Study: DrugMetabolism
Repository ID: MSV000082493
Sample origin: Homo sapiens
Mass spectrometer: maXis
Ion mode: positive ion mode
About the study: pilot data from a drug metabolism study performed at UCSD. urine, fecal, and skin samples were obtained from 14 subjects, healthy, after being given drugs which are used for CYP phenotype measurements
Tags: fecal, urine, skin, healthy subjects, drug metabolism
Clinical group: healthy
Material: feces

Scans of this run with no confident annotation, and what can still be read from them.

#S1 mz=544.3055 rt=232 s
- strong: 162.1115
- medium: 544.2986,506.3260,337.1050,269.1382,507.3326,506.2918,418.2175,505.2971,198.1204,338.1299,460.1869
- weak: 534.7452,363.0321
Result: Tentative formulas, best first: C34H42NO5+ (score 0.23, explains 60%). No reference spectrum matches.

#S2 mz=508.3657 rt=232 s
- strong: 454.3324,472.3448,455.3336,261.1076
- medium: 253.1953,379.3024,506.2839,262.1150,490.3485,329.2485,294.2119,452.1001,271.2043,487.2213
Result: Neutral losses: 2 H2O to 472.3448, 3 H2O to 454.3324. Fragments: 472.3448 C29H46NO4+, 455.3336 C26H47O6+, 454.3324 C29H44NO3+, 253.1953 C19H25+. Ion formula probably C29H50NO6+. Confidence 0.52.

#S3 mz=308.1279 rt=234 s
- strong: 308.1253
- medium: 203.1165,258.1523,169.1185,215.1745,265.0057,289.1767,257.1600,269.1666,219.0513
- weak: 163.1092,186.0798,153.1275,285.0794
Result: Ion formula probably C17H19NNaO3+. This ion alone may not settle the call.
